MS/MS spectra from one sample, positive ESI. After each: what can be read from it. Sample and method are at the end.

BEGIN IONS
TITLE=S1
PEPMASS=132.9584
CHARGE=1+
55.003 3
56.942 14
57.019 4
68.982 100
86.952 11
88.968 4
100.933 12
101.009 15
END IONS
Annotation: Reads as inorganic or metal-containing ion. Estimated probability 0.80. tR 17.8 min.

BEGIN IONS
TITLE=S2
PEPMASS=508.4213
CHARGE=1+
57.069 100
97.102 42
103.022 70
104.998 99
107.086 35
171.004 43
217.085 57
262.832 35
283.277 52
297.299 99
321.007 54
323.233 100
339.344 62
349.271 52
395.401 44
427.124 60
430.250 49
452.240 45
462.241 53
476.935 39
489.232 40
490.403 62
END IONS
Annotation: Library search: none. Formula: undetermined. tR 17.9 min.

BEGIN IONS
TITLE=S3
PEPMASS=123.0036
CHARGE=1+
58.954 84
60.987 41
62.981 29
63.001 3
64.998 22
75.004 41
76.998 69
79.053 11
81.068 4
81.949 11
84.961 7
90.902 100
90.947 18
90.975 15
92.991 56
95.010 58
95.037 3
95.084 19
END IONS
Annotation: Reads as inorganic or metal-containing ion. This scan alone may not settle the call. Estimated probability 0.74. tR 17.9 min.

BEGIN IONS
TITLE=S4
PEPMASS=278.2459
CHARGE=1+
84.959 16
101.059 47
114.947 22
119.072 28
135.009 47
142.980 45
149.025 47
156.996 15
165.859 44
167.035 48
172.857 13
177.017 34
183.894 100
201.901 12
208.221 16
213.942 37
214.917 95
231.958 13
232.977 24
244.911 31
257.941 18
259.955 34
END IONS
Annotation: Composition C16H33NNaO+; not identified further. This ion alone may not settle the call. Some main peaks are unassigned, so the spectrum may be mixed. tR 17.9 min.

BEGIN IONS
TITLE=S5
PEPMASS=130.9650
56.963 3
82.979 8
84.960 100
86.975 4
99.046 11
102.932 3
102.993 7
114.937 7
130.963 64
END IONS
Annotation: Reads as inorganic or metal-containing ion. This scan alone may not settle the call. Estimated probability 0.70. tR 18.0 min.

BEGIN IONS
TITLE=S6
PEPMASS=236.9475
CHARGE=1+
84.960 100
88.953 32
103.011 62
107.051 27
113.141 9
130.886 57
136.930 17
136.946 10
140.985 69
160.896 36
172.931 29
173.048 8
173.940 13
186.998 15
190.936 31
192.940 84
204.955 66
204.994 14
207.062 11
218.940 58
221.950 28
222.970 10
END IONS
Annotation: Ion formula probably C6H3Cl2N2O4+. This scan alone may not settle the call. Some main peaks are unassigned, so the spectrum may be mixed. tR 18.0 min.

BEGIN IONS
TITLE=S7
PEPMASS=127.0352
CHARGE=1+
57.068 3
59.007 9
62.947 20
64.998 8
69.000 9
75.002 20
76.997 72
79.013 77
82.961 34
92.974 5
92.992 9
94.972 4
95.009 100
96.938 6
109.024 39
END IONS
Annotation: Likely magnesium adduct ion: MgC3H7N2O2+. Estimated probability 0.71. tR 18.0 min.

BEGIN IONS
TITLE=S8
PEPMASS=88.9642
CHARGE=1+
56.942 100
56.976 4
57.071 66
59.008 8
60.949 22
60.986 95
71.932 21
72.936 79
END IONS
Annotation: Reads as inorganic or metal-containing ion. Estimated probability 0.80. tR 18.0 min.

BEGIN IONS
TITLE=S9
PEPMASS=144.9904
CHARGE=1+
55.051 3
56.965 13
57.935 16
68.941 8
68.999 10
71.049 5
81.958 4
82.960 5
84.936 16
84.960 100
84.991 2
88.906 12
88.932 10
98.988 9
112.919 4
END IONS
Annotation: Reads as inorganic or metal-containing ion. Estimated probability 0.80. tR 18.1 min.

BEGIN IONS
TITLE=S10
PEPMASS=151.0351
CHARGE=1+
60.984 13
67.055 4
74.931 16
74.989 6
75.003 6
84.960 15
85.994 7
86.962 33
88.999 45
92.998 4
95.979 6
100.953 4
102.967 10
103.014 100 C2H3N2O3+ (loss of CH4O2)
106.976 9
118.966 12
119.008 58 C2H3N2O4+ (loss of CH4O)
119.041 3
122.969 15
132.979 6
133.026 32
134.975 11
END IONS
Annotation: Ion formula probably C3H7N2O5+. This scan alone may not settle the call. Estimated probability 0.77. tR 18.1 min.

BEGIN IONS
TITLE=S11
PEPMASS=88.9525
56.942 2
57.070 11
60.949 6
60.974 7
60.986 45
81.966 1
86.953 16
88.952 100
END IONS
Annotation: Reads as inorganic or metal-containing ion. Estimated probability 0.80. tR 18.1 min.

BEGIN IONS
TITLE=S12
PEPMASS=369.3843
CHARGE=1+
57.069 6 C4H9+
71.087 2
130.159 45 C8H20N+
136.923 2
186.221 2 C12H28N+ (loss of C11H21NO)
214.254 18 C14H32N+ (loss of C9H17NO)
305.101 3
306.856 3
323.228 1
369.384 100 precursor
END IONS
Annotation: [M+H]+ of C23H48N2O; a weak lead is 1-octyl-3-tetradecylurea, CCCCCCCCCCCCCCNC(=O)NCCCCCCCC or something close to it. Estimated probability 0.52. tR 18.1 min.
Chance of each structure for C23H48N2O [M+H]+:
  1-octyl-3-tetradecylurea, CCCCCCCCCCCCCCNC(=O)NCCCCCCCC: 0.34
  not listed: 0.66

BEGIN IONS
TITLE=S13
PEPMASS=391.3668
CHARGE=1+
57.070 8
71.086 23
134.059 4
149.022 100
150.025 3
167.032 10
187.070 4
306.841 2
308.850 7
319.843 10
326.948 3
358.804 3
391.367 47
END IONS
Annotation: Ion formula probably C23H48N2NaO+. This ion alone may not settle the call. tR 18.1 min.

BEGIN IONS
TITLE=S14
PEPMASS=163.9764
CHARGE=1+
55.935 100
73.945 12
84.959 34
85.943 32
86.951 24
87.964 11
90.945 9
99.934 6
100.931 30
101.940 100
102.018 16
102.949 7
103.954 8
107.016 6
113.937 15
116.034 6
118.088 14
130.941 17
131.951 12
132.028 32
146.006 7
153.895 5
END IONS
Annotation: Reads as inorganic or metal-containing ion. Estimated probability 0.80. tR 18.1 min.

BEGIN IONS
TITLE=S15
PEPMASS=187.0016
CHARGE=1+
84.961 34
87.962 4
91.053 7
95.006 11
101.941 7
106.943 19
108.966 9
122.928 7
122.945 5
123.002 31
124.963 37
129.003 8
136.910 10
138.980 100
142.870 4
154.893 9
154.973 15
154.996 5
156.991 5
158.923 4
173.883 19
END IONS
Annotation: Reads as inorganic or metal-containing ion. This scan alone may not settle the call. Estimated probability 0.74. tR 18.1 min.

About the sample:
Sample origin: Mus musculus
Instrument: 6545 Q-TOF LC/MS
Preparation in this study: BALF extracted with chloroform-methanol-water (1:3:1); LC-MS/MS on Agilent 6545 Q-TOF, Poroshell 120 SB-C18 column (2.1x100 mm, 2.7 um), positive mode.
Treatment: sham (no EV treatment)
Health: ARDS model
Latitude and longitude as deposited: 40.00 N, 83.02 W
Extract: chloroform-methanol-water (1:3:1)
Material: bronchoalveolar lavage fluid
Dataset: Metadata upload MSV000089900 -GNPS - Untargeted metabolomics of mice BALF (treatment of ARDS with engineered EVs) (POSITIVE mode)
Repository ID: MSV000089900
